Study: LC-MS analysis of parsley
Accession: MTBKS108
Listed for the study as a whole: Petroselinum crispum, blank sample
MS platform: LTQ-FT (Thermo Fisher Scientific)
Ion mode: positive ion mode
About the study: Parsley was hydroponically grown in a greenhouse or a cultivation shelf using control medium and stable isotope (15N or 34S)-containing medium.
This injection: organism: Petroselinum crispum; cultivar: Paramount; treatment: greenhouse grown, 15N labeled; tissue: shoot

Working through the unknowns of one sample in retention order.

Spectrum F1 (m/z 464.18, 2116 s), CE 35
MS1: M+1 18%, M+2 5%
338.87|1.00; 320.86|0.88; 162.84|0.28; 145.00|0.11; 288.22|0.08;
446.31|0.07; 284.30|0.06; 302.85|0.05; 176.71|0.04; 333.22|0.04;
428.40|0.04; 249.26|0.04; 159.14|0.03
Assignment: The ion is C19H30NO12+. This scan alone may not settle the call.

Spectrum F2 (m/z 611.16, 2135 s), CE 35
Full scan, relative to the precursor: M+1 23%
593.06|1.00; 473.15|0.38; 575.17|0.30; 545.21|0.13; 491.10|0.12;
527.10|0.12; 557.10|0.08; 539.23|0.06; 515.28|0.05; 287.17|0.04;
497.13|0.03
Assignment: Best ion formula, uncertain: C27H31O16+. This scan alone may not settle the call.

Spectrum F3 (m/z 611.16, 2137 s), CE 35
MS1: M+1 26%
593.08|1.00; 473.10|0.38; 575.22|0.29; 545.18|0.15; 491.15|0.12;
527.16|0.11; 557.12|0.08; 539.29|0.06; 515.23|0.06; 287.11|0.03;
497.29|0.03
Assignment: Best ion formula, uncertain: C27H31O16+. This scan alone may not settle the call.

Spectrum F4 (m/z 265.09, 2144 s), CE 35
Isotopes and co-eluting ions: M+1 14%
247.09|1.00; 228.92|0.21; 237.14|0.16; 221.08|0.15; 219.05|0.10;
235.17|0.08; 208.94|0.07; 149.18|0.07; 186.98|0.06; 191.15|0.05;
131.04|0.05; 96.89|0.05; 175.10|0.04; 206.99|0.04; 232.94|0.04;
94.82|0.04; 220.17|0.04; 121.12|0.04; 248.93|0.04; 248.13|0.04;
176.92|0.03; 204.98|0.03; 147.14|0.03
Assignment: Best ion formula, uncertain: C10H17O8+. The call may need more than this one scan.

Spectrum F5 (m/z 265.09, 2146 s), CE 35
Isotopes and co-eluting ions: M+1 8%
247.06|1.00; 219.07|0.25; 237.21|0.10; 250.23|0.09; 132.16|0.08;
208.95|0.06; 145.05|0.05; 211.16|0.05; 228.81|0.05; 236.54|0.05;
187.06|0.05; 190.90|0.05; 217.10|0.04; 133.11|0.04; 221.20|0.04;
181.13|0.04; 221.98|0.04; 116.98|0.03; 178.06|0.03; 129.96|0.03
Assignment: Best ion formula, uncertain: C10H17O8+. The call may need more than this one scan.

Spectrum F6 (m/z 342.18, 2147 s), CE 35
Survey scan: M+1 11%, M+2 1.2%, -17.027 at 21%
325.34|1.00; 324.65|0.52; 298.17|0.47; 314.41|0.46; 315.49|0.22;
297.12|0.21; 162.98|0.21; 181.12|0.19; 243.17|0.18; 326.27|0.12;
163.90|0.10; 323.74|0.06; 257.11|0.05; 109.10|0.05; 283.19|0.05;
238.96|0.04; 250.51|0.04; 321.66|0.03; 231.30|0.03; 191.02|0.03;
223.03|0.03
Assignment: Best ion formula, uncertain: C13H28NO9+. The call may need more than this one scan.

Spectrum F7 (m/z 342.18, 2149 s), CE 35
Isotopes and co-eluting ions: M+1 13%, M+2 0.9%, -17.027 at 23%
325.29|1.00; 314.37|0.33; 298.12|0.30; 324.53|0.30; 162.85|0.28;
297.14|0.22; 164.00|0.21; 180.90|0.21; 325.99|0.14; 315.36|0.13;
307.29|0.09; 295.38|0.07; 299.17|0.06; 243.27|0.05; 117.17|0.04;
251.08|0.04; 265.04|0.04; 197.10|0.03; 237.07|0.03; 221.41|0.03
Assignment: Best ion formula, uncertain: C13H28NO9+. The call may need more than this one scan.

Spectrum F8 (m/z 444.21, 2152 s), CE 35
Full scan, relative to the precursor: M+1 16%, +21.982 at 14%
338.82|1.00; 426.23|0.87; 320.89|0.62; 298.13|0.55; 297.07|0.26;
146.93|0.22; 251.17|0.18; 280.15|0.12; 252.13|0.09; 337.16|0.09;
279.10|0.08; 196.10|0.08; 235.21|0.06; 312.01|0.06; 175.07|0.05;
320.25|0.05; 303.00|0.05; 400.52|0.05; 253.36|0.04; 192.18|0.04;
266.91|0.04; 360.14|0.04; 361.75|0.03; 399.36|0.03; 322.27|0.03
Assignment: The ion is C17H34NO12+. This scan alone may not settle the call.

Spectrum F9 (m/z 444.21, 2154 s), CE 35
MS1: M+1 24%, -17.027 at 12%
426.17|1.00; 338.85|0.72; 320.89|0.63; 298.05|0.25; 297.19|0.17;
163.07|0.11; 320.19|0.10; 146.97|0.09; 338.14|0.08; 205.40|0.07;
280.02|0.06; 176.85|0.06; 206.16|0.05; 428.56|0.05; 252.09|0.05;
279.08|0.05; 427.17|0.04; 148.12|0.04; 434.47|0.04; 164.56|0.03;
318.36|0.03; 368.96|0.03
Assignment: The ion is C17H34NO12+. This scan alone may not settle the call.

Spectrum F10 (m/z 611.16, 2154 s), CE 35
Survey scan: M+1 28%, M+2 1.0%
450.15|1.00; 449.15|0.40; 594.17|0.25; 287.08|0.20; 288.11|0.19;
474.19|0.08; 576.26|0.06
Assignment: Best ion formula, uncertain: C27H31O16+. This scan alone may not settle the call.

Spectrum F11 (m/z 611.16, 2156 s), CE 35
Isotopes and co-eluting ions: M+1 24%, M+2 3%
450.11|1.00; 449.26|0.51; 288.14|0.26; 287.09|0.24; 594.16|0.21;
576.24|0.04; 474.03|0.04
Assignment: Best ion formula, uncertain: C27H31O16+. This scan alone may not settle the call.

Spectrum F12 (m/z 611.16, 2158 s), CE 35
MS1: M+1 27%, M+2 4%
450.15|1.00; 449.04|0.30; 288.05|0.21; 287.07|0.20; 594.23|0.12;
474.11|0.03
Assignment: Best ion formula, uncertain: C27H31O16+. This scan alone may not settle the call.

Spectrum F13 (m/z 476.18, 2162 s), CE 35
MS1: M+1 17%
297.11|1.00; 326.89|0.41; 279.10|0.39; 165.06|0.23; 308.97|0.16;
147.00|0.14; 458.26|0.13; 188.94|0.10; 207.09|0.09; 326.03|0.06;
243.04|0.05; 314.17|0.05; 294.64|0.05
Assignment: The ion is C20H30NO12+. This scan alone may not settle the call.

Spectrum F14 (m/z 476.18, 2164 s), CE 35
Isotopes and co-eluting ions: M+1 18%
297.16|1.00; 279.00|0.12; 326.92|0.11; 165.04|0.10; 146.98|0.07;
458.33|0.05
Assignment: The ion is C20H30NO12+. This scan alone may not settle the call.

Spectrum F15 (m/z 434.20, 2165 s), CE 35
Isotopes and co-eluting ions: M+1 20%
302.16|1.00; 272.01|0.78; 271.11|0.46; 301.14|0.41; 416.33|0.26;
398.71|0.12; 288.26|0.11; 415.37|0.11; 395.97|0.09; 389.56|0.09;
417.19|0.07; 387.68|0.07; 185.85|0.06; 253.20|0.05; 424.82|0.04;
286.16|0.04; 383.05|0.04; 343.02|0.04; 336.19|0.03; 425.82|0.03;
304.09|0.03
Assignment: Best ion formula, uncertain: C19H32NO10+. The call may need more than this one scan.

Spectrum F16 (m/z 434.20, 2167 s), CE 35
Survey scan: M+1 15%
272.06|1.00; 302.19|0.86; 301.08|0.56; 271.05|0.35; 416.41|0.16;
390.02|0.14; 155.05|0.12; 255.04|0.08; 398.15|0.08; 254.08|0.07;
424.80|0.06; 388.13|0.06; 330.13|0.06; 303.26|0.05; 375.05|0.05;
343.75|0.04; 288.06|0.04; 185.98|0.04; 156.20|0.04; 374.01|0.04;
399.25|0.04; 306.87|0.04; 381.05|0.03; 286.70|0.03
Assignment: Best ion formula, uncertain: C19H32NO10+. The call may need more than this one scan.
